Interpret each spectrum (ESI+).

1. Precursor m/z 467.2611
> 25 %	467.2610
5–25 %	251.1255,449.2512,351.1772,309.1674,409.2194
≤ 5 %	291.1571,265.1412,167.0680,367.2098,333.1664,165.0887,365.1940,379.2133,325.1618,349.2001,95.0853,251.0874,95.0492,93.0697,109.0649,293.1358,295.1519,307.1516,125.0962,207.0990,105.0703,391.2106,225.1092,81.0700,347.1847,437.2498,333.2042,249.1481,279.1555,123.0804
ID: C23H40NaO8+; most likely C23H40O8 as [M+Na]+. No structure assigned. This scan alone may not settle the call. Observed at 217 s.
Assigned peaks: 467.2610 = C23H40NaO8+ precursor; 449.2512 = C23H38NaO7+; 437.2498 = C22H38NaO7+; 409.2194 = C20H34NaO7+; 367.2098 = C18H32NaO6+; 365.1940 = C18H30NaO6+; 351.1772 = C17H28NaO6+; 349.2001 = C20H29O5+; 347.1847 = C20H27O5+; 333.2042 = C18H30NaO4+; 333.1664 = C17H26NaO5+; 325.1618 = C15H26NaO6+; 309.1674 = C15H26NaO5+; 307.1516 = C15H24NaO5+; 295.1519 = C14H24NaO5+; 293.1358 = C14H22NaO5+; 291.1571 = C15H24NaO4+; 265.1412 = C13H22NaO4+; 251.1255 = C12H20NaO4+; 249.1481 = C15H21O3+; 225.1092 = C10H18NaO4+; 207.0990 = C10H16NaO3+; 167.0680 = C7H12NaO3+; 165.0887 = C8H14NaO2+; 125.0962 = C8H13O+; 123.0804 = C8H11O+; 109.0649 = C7H9O+; 105.0703 = C8H9+; 95.0853 = C7H11+; 95.0492 = C6H7O+; 93.0697 = C7H9+; 81.0700 = C6H9+

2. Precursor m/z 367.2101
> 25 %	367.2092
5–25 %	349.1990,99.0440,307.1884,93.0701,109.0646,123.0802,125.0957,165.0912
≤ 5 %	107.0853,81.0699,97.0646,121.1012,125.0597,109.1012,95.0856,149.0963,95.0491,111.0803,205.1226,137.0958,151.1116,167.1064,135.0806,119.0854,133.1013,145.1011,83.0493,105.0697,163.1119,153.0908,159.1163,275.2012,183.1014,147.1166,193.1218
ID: Best ion formula, uncertain: C20H31O6+. Observed at 231 s.
Assigned peaks: 367.2092 = C20H31O6+ precursor; 275.2012 = C18H27O2+; 205.1226 = C13H17O2+; 193.1218 = C12H17O2+; 183.1014 = C10H15O3+; 167.1064 = C10H15O2+; 165.0912 = C10H13O2+; 163.1119 = C11H15O+; 159.1163 = C12H15+; 153.0908 = C9H13O2+; 151.1116 = C10H15O+; 149.0963 = C10H13O+; 147.1166 = C11H15+; 145.1011 = C11H13+; 137.0958 = C9H13O+; 135.0806 = C9H11O+; 133.1013 = C10H13+; 125.0957 = C8H13O+; 125.0597 = C7H9O2+; 123.0802 = C8H11O+; 121.1012 = C9H13+; 119.0854 = C9H11+; 111.0803 = C7H11O+; 109.1012 = C8H13+; 109.0646 = C7H9O+; 107.0853 = C8H11+; 105.0697 = C8H9+; 99.0440 = C5H7O2+; 97.0646 = C6H9O+; 95.0856 = C7H11+; 95.0491 = C6H7O+; 93.0701 = C7H9+; 83.0493 = C5H7O+; 81.0699 = C6H9+

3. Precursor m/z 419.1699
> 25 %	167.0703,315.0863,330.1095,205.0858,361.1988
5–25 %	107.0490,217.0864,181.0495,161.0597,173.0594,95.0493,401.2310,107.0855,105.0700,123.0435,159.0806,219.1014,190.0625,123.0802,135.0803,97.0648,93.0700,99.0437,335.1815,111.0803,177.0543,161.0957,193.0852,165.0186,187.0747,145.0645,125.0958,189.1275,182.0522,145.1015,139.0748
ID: [M+H]+ of C22H26O8; best candidate, uncertain: syringaresinol, COc1cc(C2OCC3C(c4cc(OC)c(O)c(OC)c4)OCC23)cc(OC)c1O. Observed at 218 s.
Assigned peaks: 330.1095 = C18H18O6+•; 315.0863 = C17H15O6+; 219.1014 = C13H15O3+; 217.0864 = C13H13O3+; 205.0858 = C12H13O3+; 193.0852 = C11H13O3+; 190.0625 = C11H10O3+•; 189.1275 = C13H17O+; 187.0747 = C12H11O2+; 181.0495 = C9H9O4+; 177.0543 = C10H9O3+; 173.0594 = C11H9O2+; 167.0703 = C9H11O3+; 165.0186 = C8H5O4+; 161.0957 = C11H13O+; 161.0597 = C10H9O2+; 159.0806 = C11H11O+; 145.1015 = C11H13+; 145.0645 = C10H9O+; 139.0748 = C8H11O2+; 135.0803 = C9H11O+; 125.0958 = C8H13O+; 123.0802 = C8H11O+; 123.0435 = C7H7O2+; 111.0803 = C7H11O+; 107.0855 = C8H11+; 107.0490 = C7H7O+; 105.0700 = C8H9+; 99.0437 = C5H7O2+; 97.0648 = C6H9O+; 95.0493 = C6H7O+; 93.0700 = C7H9+
Possible structures for C22H26O8 [M+H]+ (probability): syringaresinol, COc1cc(C2OCC3C(c4cc(OC)c(O)c(OC)c4)OCC23)cc(OC)c1O (0.53); not listed (0.47)

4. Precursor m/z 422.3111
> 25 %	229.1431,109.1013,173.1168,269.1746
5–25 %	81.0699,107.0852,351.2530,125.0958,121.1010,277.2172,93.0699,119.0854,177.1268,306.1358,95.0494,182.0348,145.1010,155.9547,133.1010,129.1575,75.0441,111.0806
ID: C21H44NO7+; most likely C21H40O7 as [M+NH4]+. No structure assigned. Observed at 238 s.
Assigned peaks: 351.2530 = C21H35O4+; 229.1431 = C12H21O4+; 177.1268 = C12H17O+; 173.1168 = C9H17O3+; 145.1010 = C11H13+; 133.1010 = C10H13+; 125.0958 = C8H13O+; 121.1010 = C9H13+; 119.0854 = C9H11+; 111.0806 = C7H11O+; 109.1013 = C8H13+; 107.0852 = C8H11+; 95.0494 = C6H7O+; 93.0699 = C7H9+; 81.0699 = C6H9+; 75.0441 = C3H7O2+

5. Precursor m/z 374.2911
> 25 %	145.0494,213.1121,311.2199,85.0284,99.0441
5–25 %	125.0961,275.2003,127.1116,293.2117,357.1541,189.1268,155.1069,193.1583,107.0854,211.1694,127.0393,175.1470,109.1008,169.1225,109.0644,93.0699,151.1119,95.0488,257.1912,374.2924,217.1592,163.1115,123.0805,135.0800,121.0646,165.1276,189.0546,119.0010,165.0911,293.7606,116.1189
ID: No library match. Formula: undetermined. By mass alone: 169.1225 C10H17O2+, 165.1276 C11H17O+, 165.0911 C10H13O2+, 163.1115 C11H15O+, 155.1069 C9H15O2+, 151.1119 C10H15O+, 145.0494 C6H9O4+, 135.0800 C9H11O+, 127.1116 C8H15O+, 127.0393 C6H7O3+, 125.0961 C8H13O+, 123.0805 C8H11O+, 121.0646 C8H9O+, 109.1008 C8H13+, 109.0644 C7H9O+, 107.0854 C8H11+, 99.0441 C5H7O2+, 95.0488 C6H7O+, 93.0699 C7H9+, 85.0284 C4H5O2+. Observed at 225 s.

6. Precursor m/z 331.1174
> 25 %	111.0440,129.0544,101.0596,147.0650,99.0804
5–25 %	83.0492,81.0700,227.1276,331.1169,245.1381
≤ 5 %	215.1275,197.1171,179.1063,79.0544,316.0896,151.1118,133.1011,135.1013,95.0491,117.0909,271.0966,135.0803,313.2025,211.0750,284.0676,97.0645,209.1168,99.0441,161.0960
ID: C18H19O6+; most likely C18H18O6 as [M+H]+. No structure assigned. This scan alone may not settle the call. Observed at 217 s.
Assigned peaks: 331.1169 = C18H19O6+ precursor; 179.1063 = C11H15O2+; 147.0650 = C6H11O4+; 129.0544 = C6H9O3+; 111.0440 = C6H7O2+; 101.0596 = C5H9O2+; 99.0804 = C6H11O+; 83.0492 = C5H7O+; 81.0700 = C6H9+

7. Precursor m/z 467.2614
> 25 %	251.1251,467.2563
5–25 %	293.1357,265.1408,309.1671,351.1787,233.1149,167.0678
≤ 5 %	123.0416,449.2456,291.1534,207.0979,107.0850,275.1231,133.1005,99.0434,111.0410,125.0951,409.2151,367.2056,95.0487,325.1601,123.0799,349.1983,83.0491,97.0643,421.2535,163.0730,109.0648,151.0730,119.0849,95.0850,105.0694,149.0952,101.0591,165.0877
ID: Best ion formula, uncertain: C23H40NaO8+. Observed at 241 s.
Assigned peaks: 467.2563 = C23H40NaO8+ precursor; 351.1787 = C17H28NaO6+; 309.1671 = C15H26NaO5+; 293.1357 = C14H22NaO5+; 265.1408 = C13H22NaO4+; 251.1251 = C12H20NaO4+; 233.1149 = C12H18NaO3+; 167.0678 = C7H12NaO3+; 123.0416 = C5H8NaO2+

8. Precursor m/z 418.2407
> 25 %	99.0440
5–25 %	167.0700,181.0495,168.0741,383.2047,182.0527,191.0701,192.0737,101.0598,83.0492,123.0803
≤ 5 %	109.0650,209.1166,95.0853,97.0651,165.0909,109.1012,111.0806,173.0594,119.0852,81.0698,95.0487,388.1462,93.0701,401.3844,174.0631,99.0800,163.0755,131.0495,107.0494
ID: Best ion formula, uncertain: C16H32N7O6+. This ion alone may not settle the call. Observed at 234 s.
Assigned peaks: 383.2047 = C16H27N6O5+; 191.0701 = C11H11O3+; 181.0495 = C9H9O4+; 167.0700 = C9H11O3+; 123.0803 = C8H11O+; 109.0650 = C7H9O+; 101.0598 = C5H9O2+; 99.0440 = C5H7O2+; 95.0853 = C7H11+; 83.0492 = C5H7O+

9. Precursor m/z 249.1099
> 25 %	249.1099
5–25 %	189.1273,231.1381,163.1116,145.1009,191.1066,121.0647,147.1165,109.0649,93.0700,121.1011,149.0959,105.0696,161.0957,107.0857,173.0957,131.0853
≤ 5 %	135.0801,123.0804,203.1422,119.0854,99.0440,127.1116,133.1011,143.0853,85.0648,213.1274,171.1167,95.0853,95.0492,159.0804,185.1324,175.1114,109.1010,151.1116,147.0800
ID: C12H18NaO4+; most likely C12H18O4 as [M+Na]+. No structure assigned. This ion alone may not settle the call. Observed at 222 s.
Assigned peaks: 249.1099 = C12H18NaO4+ precursor; 191.1066 = C12H15O2+; 175.1114 = C12H15O+; 173.0957 = C12H13O+; 163.1116 = C11H15O+; 161.0957 = C11H13O+; 159.0804 = C11H11O+; 151.1116 = C10H15O+; 149.0959 = C10H13O+; 147.1165 = C11H15+; 147.0800 = C10H11O+; 145.1009 = C11H13+; 143.0853 = C11H11+; 135.0801 = C9H11O+; 133.1011 = C10H13+; 131.0853 = C10H11+; 127.1116 = C8H15O+; 123.0804 = C8H11O+; 121.1011 = C9H13+; 121.0647 = C8H9O+; 119.0854 = C9H11+; 109.1010 = C8H13+; 109.0649 = C7H9O+; 107.0857 = C8H11+; 105.0696 = C8H9+; 99.0440 = C5H7O2+; 95.0853 = C7H11+; 95.0492 = C6H7O+; 93.0700 = C7H9+; 85.0648 = C5H9O+

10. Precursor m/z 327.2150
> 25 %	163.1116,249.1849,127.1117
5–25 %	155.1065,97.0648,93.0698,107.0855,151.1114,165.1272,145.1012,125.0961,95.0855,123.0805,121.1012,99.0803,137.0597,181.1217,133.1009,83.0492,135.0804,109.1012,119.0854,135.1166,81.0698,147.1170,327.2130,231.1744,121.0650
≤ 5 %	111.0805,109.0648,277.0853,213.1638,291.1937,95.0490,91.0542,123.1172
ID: C18H31O5+; most likely C18H30O5 as [M+H]+. No structure assigned. Observed at 235 s.
Assigned peaks: 327.2130 = C18H31O5+ precursor; 249.1849 = C16H25O2+; 231.1744 = C16H23O+; 213.1638 = C16H21+; 181.1217 = C11H17O2+; 165.1272 = C11H17O+; 163.1116 = C11H15O+; 155.1065 = C9H15O2+; 151.1114 = C10H15O+; 147.1170 = C11H15+; 145.1012 = C11H13+; 137.0597 = C8H9O2+; 135.1166 = C10H15+; 135.0804 = C9H11O+; 133.1009 = C10H13+; 127.1117 = C8H15O+; 125.0961 = C8H13O+; 123.1172 = C9H15+; 123.0805 = C8H11O+; 121.1012 = C9H13+; 121.0650 = C8H9O+; 119.0854 = C9H11+; 111.0805 = C7H11O+; 109.1012 = C8H13+; 109.0648 = C7H9O+; 107.0855 = C8H11+; 99.0803 = C6H11O+; 97.0648 = C6H9O+; 95.0855 = C7H11+; 95.0490 = C6H7O+; 93.0698 = C7H9+; 91.0542 = C7H7+; 83.0492 = C5H7O+; 81.0698 = C6H9+

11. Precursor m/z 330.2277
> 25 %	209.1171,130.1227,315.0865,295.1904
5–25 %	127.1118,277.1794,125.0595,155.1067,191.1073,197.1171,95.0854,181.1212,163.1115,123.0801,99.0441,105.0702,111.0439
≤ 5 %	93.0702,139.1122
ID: Best ion formula, uncertain: C17H32NO5+. Some main peaks are unassigned, so the spectrum may be mixed. Observed at 230 s.

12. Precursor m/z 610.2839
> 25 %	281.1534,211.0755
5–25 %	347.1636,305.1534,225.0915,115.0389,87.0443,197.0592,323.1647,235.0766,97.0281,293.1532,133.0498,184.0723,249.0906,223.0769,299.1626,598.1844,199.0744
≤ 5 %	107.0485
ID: [M+NH4]+ of C30H40O12; a weak lead is Aceroside III, OCC1(O)COC(OCC2OC(OC3CCCCc4ccc(O)c(c4)Oc4ccc(cc4)CC3)C(O)C(O)C2O)C1O or something close to it. Observed at 219 s.
Assigned peaks: 323.1647 = C21H23O3+; 305.1534 = C21H21O2+; 293.1532 = C20H21O2+; 281.1534 = C19H21O2+; 249.0906 = C17H13O2+; 225.0915 = C15H13O2+; 211.0755 = C14H11O2+; 199.0744 = C13H11O2+; 197.0592 = C13H9O2+; 133.0498 = C5H9O4+; 115.0389 = C5H7O3+; 97.0281 = C5H5O2+; 87.0443 = C4H7O2+
Possible structures for C30H40O12 [M+NH4]+ (probability): Aceroside III, OCC1(O)COC(OCC2OC(OC3CCCCc4ccc(O)c(c4)Oc4ccc(cc4)CC3)C(O)C(O)C2O)C1O (0.34); OCC1(O)COC(OCC2OC(OC3CCCCc4ccc(O)c(c4)Oc4cccc(c4)CC3)C(O)C(O)C2O)C1O (0.13); not listed (0.53)

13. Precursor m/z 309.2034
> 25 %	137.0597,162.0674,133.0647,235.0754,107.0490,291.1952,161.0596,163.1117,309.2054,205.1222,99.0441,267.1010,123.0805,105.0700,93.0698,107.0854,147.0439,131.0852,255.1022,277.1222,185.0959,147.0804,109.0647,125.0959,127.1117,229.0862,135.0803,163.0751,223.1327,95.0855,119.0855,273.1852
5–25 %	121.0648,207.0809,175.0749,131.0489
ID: Best ion formula, uncertain: C18H29O4+. Observed at 235 s.
Assigned peaks: 309.2054 = C18H29O4+ precursor; 291.1952 = C18H27O3+; 273.1852 = C18H25O2+; 223.1327 = C13H19O3+; 205.1222 = C13H17O2+; 163.1117 = C11H15O+; 163.0751 = C10H11O2+; 162.0674 = C10H10O2+•; 161.0596 = C10H9O2+; 147.0804 = C10H11O+; 147.0439 = C9H7O2+; 137.0597 = C8H9O2+; 135.0803 = C9H11O+; 133.0647 = C9H9O+; 131.0852 = C10H11+; 131.0489 = C9H7O+; 127.1117 = C8H15O+; 125.0959 = C8H13O+; 123.0805 = C8H11O+; 121.0648 = C8H9O+; 119.0855 = C9H11+; 109.0647 = C7H9O+; 107.0854 = C8H11+; 107.0490 = C7H7O+; 105.0700 = C8H9+; 99.0441 = C5H7O2+; 95.0855 = C7H11+; 93.0698 = C7H9+

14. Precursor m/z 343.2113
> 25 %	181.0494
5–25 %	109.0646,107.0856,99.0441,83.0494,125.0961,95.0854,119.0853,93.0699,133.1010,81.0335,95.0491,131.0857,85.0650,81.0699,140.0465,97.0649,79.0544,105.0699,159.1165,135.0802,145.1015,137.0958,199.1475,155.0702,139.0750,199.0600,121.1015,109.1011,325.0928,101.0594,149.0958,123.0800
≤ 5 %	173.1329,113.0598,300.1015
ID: Best ion formula, uncertain: C18H31O6+. Observed at 216 s.
Assigned peaks: 199.1475 = C15H19+; 199.0600 = C9H11O5+; 181.0494 = C9H9O4+; 173.1329 = C13H17+; 159.1165 = C12H15+; 155.0702 = C8H11O3+; 149.0958 = C10H13O+; 145.1015 = C11H13+; 139.0750 = C8H11O2+; 137.0958 = C9H13O+; 135.0802 = C9H11O+; 133.1010 = C10H13+; 131.0857 = C10H11+; 125.0961 = C8H13O+; 123.0800 = C8H11O+; 121.1015 = C9H13+; 119.0853 = C9H11+; 113.0598 = C6H9O2+; 109.1011 = C8H13+; 109.0646 = C7H9O+; 107.0856 = C8H11+; 105.0699 = C8H9+; 101.0594 = C5H9O2+; 99.0441 = C5H7O2+; 97.0649 = C6H9O+; 95.0854 = C7H11+; 95.0491 = C6H7O+; 93.0699 = C7H9+; 85.0650 = C5H9O+; 83.0494 = C5H7O+; 81.0699 = C6H9+; 81.0335 = C5H5O+; 79.0544 = C6H7+

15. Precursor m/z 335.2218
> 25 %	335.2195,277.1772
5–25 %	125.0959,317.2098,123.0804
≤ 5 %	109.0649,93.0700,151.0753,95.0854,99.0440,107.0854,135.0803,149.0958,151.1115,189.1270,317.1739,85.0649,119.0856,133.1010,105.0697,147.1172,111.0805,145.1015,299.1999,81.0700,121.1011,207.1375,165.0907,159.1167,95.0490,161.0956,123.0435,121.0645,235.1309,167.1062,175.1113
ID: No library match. Formula: undetermined. By mass alone: 125.0959 C8H13O+, 123.0804 C8H11O+. Observed at 233 s.

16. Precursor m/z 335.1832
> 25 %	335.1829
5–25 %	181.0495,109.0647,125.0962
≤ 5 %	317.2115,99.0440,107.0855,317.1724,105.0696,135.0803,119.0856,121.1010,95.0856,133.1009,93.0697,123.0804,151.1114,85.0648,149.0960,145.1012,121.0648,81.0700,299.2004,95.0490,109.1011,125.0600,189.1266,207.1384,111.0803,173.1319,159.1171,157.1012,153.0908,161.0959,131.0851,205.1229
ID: C17H28NaO5+; most likely C17H28O5 as [M+Na]+. No structure assigned. This scan alone may not settle the call. Observed at 219 s.
Assigned peaks: 335.1829 = C17H28NaO5+ precursor; 317.1724 = C17H26NaO4+; 207.1384 = C13H19O2+; 205.1229 = C13H17O2+; 189.1266 = C13H17O+; 181.0495 = C9H9O4+; 173.1319 = C13H17+; 161.0959 = C11H13O+; 159.1171 = C12H15+; 157.1012 = C12H13+; 153.0908 = C9H13O2+; 151.1114 = C10H15O+; 149.0960 = C10H13O+; 145.1012 = C11H13+; 135.0803 = C9H11O+; 133.1009 = C10H13+; 131.0851 = C10H11+; 125.0962 = C8H13O+; 125.0600 = C7H9O2+; 123.0804 = C8H11O+; 121.1010 = C9H13+; 121.0648 = C8H9O+; 119.0856 = C9H11+; 111.0803 = C7H11O+; 109.1011 = C8H13+; 109.0647 = C7H9O+; 107.0855 = C8H11+; 105.0696 = C8H9+; 99.0440 = C5H7O2+; 95.0856 = C7H11+; 95.0490 = C6H7O+; 93.0697 = C7H9+; 85.0648 = C5H9O+; 81.0700 = C6H9+

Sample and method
Species named by the depositors: Homo sapiens
Instrument: Q Exactive
Study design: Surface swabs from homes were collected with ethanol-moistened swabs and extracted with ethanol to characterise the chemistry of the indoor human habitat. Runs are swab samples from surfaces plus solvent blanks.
Setting: house
Material: surface swab
Extract: ethanol
Data set: Homechem LCMS data
Keywords: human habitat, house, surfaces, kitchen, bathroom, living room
